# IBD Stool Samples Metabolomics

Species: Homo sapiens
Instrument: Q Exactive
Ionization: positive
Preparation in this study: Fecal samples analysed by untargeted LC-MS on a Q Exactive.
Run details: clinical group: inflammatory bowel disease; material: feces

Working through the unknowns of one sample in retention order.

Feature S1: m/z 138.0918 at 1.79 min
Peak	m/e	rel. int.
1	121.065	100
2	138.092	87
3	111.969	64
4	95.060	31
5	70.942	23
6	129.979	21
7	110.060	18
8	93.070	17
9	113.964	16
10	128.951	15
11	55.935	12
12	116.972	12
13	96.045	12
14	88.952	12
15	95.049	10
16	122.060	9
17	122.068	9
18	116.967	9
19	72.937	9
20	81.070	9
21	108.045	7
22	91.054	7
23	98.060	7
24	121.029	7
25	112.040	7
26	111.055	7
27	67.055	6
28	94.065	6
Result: Composition C8H12NO+; not identified further. This scan alone may not settle the call.

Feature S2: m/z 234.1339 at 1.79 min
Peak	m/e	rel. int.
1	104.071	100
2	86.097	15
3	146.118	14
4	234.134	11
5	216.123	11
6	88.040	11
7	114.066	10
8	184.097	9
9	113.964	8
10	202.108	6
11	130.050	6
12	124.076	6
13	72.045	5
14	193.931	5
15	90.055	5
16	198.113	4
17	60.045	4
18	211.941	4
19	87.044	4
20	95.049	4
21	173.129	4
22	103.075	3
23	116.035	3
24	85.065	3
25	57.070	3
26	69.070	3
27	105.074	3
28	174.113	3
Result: [M+H]+ of C10H19NO5; best candidate, uncertain: Methyl pantothenate, COC(=O)CCNC(=O)C(O)C(C)(C)CO. Confidence 0.62.
Annotated peaks: 234.134 C10H20NO5+ (precursor) | 216.123 C10H18NO4+ (H2O lost) | 202.108 C9H16NO4+ (CH4O lost) | 198.113 C10H16NO3+ (2 H2O lost) | 184.097 C9H14NO3+ (CH6O2 lost) | 146.118 C7H16NO2+ (C3H4O3 lost) | 130.050 C5H8NO3+ | 124.076 C7H10NO+ | 104.071 C4H10NO2+ | 90.055 C3H8NO2+ | 88.040 C3H6NO2+ | 86.097 C5H12N+ | 72.045 C3H6NO+ | 60.045 C2H6NO+
Chance of each structure for C10H19NO5 [M+H]+: Methyl pantothenate, COC(=O)CCNC(=O)C(O)C(C)(C)CO 62% | none of these 38%

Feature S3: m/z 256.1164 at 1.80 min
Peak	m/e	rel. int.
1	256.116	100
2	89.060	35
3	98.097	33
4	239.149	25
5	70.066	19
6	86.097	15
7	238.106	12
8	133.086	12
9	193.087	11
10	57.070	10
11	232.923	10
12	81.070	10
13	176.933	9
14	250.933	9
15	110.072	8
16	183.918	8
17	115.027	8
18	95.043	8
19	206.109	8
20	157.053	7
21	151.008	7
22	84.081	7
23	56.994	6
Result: Ion C10H19NNaO5+, likely [M+Na]+ of C10H19NO5; structure open. This scan alone may not settle the call. Confidence 0.74.
Annotated peaks: 256.116 C10H19NNaO5+ (precursor) | 238.106 C10H17NNaO4+ (H2O lost) | 133.086 C6H13O3+ | 98.097 C6H12N+ | 89.060 C4H9O2+ | 86.097 C5H12N+ | 84.081 C5H10N+ | 81.070 C6H9+ | 70.066 C4H8N+ | 57.070 C4H9+ | 56.994 H2NaO2+
Chance of each structure for C10H19NO5 [M+Na]+: Hopantenic acid, CC(C)(CO)C(O)C(=O)NCCCC(=O)O 11% | none of these 89%
